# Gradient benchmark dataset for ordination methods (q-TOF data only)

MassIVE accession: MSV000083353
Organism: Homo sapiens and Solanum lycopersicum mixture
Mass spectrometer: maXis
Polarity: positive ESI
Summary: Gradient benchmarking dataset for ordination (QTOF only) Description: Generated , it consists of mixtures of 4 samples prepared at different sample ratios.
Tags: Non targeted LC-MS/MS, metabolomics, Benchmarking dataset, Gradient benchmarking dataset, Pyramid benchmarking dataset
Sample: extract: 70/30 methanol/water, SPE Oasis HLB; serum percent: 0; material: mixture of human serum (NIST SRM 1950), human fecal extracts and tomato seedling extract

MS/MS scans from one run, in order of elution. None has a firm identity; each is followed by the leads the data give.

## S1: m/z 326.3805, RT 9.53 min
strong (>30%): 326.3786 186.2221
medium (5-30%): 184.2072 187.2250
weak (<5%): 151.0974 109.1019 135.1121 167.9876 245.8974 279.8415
Likely Didecyl-dimethylammonium, CCCCCCCCCC[N+](C)(C)CCCCCCCCCC or a close isomer (C22H48N, [M]+). Class: Organonitrogen compounds. This scan alone may not settle the call. Confidence 0.80.
Ranked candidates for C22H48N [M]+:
  Didecyl-dimethylammonium, CCCCCCCCCC[N+](C)(C)CCCCCCCCCC, p=36%
  other, p=64%
Peak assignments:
  184.2072 C12H26N+
  186.2221 C12H28N+
  326.3786 C22H48N+ (precursor)

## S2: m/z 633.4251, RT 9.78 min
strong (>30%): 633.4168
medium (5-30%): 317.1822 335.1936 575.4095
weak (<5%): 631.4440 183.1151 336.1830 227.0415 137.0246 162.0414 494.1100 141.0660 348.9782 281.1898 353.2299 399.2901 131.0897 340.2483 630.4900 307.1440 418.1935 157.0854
Low-mass fragments fit 162.0414 C6H4N5O+, 141.0660 C6H9N2O2+.

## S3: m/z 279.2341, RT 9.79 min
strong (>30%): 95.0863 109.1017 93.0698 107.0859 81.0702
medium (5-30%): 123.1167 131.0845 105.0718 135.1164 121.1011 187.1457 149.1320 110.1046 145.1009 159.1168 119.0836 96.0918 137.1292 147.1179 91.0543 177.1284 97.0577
Probably FA 18:3, C18H30O2, as [M+H]+. Confidence 0.80.
Peak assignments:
  81.0702 C6H9+
  91.0543 C7H7+
  93.0698 C7H9+
  95.0863 C7H11+
  107.0859 C8H11+
  109.1017 C8H13+
  121.1011 C9H13+
  123.1167 C9H15+
  135.1164 C10H15+
  145.1009 C11H13+
  147.1179 C11H15+
  149.1320 C11H17+
  177.1284 C12H17O+

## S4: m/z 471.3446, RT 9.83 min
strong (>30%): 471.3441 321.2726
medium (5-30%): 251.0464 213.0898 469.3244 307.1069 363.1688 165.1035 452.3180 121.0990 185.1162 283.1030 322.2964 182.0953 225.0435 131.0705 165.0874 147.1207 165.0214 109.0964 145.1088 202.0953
Low-mass fragments fit 145.1088 C5H13N4O+, 131.0705 C6H11O3+.

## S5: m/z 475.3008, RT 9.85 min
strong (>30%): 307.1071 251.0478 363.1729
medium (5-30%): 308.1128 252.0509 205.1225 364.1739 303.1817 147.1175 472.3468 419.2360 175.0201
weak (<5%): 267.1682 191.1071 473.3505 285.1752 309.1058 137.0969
Composition C28H44O4P+; not identified further. This scan alone may not settle the call.

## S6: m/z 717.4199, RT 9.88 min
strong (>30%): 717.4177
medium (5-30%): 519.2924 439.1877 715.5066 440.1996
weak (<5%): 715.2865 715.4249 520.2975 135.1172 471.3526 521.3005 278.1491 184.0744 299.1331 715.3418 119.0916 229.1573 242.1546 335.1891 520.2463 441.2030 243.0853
Low-mass fragments fit 135.1172 C10H15+.

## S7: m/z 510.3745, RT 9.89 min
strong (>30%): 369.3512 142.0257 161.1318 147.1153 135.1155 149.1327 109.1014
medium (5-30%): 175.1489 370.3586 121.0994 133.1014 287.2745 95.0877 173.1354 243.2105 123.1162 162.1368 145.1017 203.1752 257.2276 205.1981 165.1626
Tentatively CC(C)CCCC(C)C1CCC2C3CC=C4CC(OP(=O)(O)OCCN)CCC4(C)C3CCC12C (C29H52NO4P, [M+H]+). Class: Steroids and steroid derivatives. Confidence 0.56.
Ranked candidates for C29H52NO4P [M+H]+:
  CC(C)CCCC(C)C1CCC2C3CC=C4CC(OP(=O)(O)OCCN)CCC4(C)C3CCC12C, p=56%
  CC(C)CCCC(C)C1CCC2C3CC=C4CC(NCCOP(=O)(O)O)CCC4(C)C3CCC12C (in silico), p=4%
  other, p=40%
Peak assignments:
  109.1014 C8H13+
  123.1162 C9H15+
  133.1014 C10H13+
  142.0257 C2H9NO4P+
  145.1017 C11H13+
  149.1327 C11H17+
  161.1318 C12H17+
  175.1489 C13H19+
  243.2105 C18H27+
  257.2276 C19H29+
  287.2745 C21H35+
  369.3512 C27H45+
  370.3586 C27H46+•

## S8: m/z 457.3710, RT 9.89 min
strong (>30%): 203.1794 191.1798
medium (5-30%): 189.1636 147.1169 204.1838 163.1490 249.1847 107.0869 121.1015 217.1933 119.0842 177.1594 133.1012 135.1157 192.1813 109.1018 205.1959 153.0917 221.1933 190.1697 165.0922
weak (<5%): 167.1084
Tentatively Oleanolic acid, CC1(C)CCC2(C(=O)O)CCC3(C)C(=CCC4C5(C)CCC(O)C(C)(C)C5CCC43C)C2C1 or a related isomer (C30H48O3, [M+H]+). Class: Prenol lipids. Confidence 0.68.
Ranked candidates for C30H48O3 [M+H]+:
  Oleanolic acid, CC1(C)CCC2(C(=O)O)CCC3(C)C(=CCC4C5(C)CCC(O)C(C)(C)C5CCC43C)C2C1, p=11%
  Ursolic acid, CC1CCC2(C(=O)O)CCC3(C)C(=CCC4C5(C)CCC(O)C(C)(C)C5CCC43C)C2C1C, p=11%
  Katonic acid, CC1(C(=O)O)CCC2(C)CCC3(C)C(=CCC4C5(C)CCC(O)C(C)(C)C5CCC43C)C2C1, p=7%
  Ursolic acid (Malol), CC1CC(C(=O)O)C2CCC3(C)C(=CCC4C5(C)CCC(O)C(C)(C)C5CCC43C)C2C1C, p=5%
  Oleanolic Acid (Caryophyllin), CC1(C)CC(C(=O)O)C2CCC3(C)C(=CCC4C5(C)CCC(O)C(C)(C)C5CCC43C)C2C1, p=5%
  other, p=61%
Peak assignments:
  109.1018 C8H13+
  121.1015 C9H13+
  133.1012 C10H13+
  147.1169 C11H15+
  153.0917 C9H13O2+
  163.1490 C12H19+
  165.0922 C10H13O2+
  189.1636 C14H21+
  191.1798 C14H23+
  203.1794 C15H23+
  205.1959 C15H25+
  249.1847 C16H25O2+

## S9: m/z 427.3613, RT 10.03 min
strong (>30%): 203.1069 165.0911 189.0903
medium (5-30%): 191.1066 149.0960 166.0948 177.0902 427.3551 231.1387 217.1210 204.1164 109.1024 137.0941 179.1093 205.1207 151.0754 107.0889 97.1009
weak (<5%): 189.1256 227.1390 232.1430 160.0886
Best ion formula, uncertain: C29H47O2+. This ion alone may not settle the call. Confidence 0.58.
Peak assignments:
  97.1009 C7H13+
  149.0960 C10H13O+
  151.0754 C9H11O2+
  165.0911 C10H13O2+
  191.1066 C12H15O2+
  203.1069 C13H15O2+
  231.1387 C15H19O2+
  427.3551 C29H47O2+ (precursor)

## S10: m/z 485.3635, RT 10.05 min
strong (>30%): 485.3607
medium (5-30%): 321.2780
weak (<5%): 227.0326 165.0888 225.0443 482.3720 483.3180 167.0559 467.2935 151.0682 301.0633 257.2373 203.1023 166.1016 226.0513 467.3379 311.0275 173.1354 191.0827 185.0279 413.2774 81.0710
Best ion formula, uncertain: C29H50NaO4+. This ion alone may not settle the call.

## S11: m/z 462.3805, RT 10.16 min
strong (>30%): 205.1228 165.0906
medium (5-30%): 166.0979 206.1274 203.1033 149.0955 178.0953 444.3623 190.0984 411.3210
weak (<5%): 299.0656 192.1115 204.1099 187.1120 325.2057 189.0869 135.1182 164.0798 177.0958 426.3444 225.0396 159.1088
Low-mass fragments fit 166.0979 C8H12N3O+. Ranked ion formulas (unconfirmed): C25H52NO6+ (36% of fragment height).

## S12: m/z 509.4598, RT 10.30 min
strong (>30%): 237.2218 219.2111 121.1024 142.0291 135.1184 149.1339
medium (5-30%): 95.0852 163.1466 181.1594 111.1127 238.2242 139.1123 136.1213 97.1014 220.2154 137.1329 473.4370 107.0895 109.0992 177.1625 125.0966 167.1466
Composition C32H61O4+; not identified further. This scan alone may not settle the call.

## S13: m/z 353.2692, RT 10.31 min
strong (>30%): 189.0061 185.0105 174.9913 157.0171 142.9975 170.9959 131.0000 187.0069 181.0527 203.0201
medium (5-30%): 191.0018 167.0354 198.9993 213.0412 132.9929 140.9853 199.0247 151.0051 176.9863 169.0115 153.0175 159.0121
Low-mass fragments fit 142.9975 C5H3O5+.

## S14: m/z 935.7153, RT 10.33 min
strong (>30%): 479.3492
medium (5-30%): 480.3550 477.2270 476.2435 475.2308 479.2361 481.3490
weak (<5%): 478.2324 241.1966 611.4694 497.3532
Best ion formula, uncertain: C60H96NaO6+. Confidence 0.81.
Peak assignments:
  479.3492 C30H48NaO3+

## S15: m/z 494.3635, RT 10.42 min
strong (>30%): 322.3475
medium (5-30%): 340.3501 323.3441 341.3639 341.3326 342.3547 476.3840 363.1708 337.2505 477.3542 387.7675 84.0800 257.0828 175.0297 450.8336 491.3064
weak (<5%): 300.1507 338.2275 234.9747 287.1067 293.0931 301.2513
Probably LPE O-20:1, C25H52NO6P, as [M+H]+. Confidence 0.74.
Peak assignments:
  84.0800 C5H10N+
  322.3475 C22H44N+
  337.2505 C17H38O4P+

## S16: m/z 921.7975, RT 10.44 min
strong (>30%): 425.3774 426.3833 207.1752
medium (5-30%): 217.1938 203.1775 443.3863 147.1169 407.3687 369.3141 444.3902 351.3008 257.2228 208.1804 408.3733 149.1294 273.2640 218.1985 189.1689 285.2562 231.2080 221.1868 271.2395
Composition C60H105O6+; not identified further. This scan alone may not settle the call. Confidence 0.94.
Ranked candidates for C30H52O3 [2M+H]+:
  Protopanaxadiol, CC(C)=CCCC(C)(O)C1CCC2(C)C1C(O)CC1C3(C)CCC(O)C(C)(C)C3CCC12C, p=25%
  Neopanaxadiol, CC(=CCCC(C)(C)O)C1CCC2(C)C1C(O)CC1C3(C)CCC(O)C(C)(C)C3CCC12C, p=14%
  Panaxadiol, CC1(C)CCCC(C)(C2CCC3(C)C2C(O)CC2C4(C)CCC(O)C(C)(C)C4CCC23C)O1, p=7%
  other, p=54%
Peak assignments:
  147.1169 C11H15+
  207.1752 C14H23O+
  407.3687 C30H47+
  425.3774 C30H49O+

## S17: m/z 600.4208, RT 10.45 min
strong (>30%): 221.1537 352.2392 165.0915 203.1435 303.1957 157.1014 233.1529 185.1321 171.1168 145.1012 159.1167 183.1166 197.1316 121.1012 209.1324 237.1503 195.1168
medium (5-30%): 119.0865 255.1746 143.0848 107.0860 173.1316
Low-mass fragments fit 171.1168 C13H15+, 165.0915 C10H13O2+, 159.1167 C12H15+, 157.1014 C12H13+, 145.1012 C11H13+, 121.1012 C9H13+, 107.0860 C8H11+.

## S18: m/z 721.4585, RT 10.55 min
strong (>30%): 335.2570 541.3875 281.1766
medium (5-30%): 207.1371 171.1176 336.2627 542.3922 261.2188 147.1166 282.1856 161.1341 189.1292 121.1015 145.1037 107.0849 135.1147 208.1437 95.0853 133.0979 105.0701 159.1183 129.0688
Low-mass fragments fit 171.1176 C13H15+, 147.1166 C11H15+, 133.0979 C5H13N2O2+, 121.1015 C9H13+, 105.0701 C8H9+, 95.0853 C7H11+.

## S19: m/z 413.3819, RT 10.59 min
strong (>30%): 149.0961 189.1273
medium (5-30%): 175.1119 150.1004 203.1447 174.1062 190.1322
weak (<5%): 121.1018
Tentatively alpha-Tocopherol, Cc1c(C)c2c(c(C)c1O)CCC(C)(CCCC(C)CCCC(C)CCCC(C)C)O2 or a related isomer (C29H50O2, [M+H-H2O]+). Class: Prenol lipids. Confidence 0.61.
Ranked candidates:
  alpha-Tocopherol, Cc1c(C)c2c(c(C)c1O)CCC(C)(CCCC(C)CCCC(C)CCCC(C)C)O2 as [M+H-H2O]+, p=61%
  2,5,7,8-tetramethyl-2-(4,8,12-trimethyltridecyl)chromene, Cc1cc(C)c2c(c1C)OC(C)(CCCC(C)CCCC(C)CCCC(C)C)C=C2 as [M+H]+ (in silico), p=4%
  2-hexadecyl-2,5,7,8-tetramethyl-3,4-dihydrochromen-6-ol, CCCCCCCCCCCCCCCCC1(C)CCc2c(C)c(O)c(C)c(C)c2O1 as [M+H-H2O]+, p=3%
  Cc1cc(C)c2c(c1C)OC(C)(CCCC(C)CCCC(C)CCCC(C)C)C(O)C2 as [M+H-H2O]+, p=3%
  Cc1c(C)c2c(c(C)c1O)CC(C)(CCCC(C)CCCC(C)CCCC(C)C)OC2 as [M+H-H2O]+, p=3%
  other, p=26%
Peak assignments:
  149.0961 C10H13O+
  175.1119 C12H15O+
  189.1273 C13H17O+

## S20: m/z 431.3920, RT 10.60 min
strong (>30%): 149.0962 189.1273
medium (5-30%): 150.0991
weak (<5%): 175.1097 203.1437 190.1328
Tentatively alpha-Tocopherol, Cc1c(C)c2c(c(C)c1O)CCC(C)(CCCC(C)CCCC(C)CCCC(C)C)O2 or a related isomer (C29H50O2, [M+H]+). Class: Prenol lipids. Confidence 0.58.
Ranked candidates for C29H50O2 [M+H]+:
  alpha-Tocopherol, Cc1c(C)c2c(c(C)c1O)CCC(C)(CCCC(C)CCCC(C)CCCC(C)C)O2, p=6%
  Cc1cc(C)c2c(c1C)OC(C)(CCCC(C)CCCC(C)CCCC(C)C)C(O)C2, p=6%
  Cc1cc(C)c2c(c1C)OC(C)(CCCC(C)CCCC(C)CCCC(C)CO)CC2 (in silico), p=6%
  Cc1c(C)c2c(c(C)c1O)CC(C)(CCCC(C)CCCC(C)CCCC(C)C)OC2, p=4%
  other, p=78%
Peak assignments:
  149.0962 C10H13O+
  189.1273 C13H17O+
  203.1437 C14H19O+

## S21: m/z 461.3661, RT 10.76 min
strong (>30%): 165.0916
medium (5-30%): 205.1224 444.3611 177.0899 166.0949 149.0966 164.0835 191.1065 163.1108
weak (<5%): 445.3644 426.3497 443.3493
Likely formula C29H48O4 ([M+H]+, ion C29H49O4+). Class: Prenol lipids. Confidence 0.90.
Ranked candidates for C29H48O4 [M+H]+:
  13'-carboxy-alpha-tocopherol, Cc1c(C)c2c(c(C)c1O)CCC(C)(CCCC(C)CCCC(C)CCCC(C)C(=O)O)O2, p=30%
  other, p=70%
Peak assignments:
  149.0966 C10H13O+
  165.0916 C10H13O2+
  191.1065 C12H15O2+
  205.1224 C13H17O2+
  444.3611 C29H48O3+•

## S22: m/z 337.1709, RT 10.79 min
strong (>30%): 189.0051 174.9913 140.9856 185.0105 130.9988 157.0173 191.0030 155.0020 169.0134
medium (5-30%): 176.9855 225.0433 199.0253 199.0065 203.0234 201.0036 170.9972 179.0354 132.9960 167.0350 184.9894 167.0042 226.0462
Reads as metal adduct ion. Confidence 0.71.
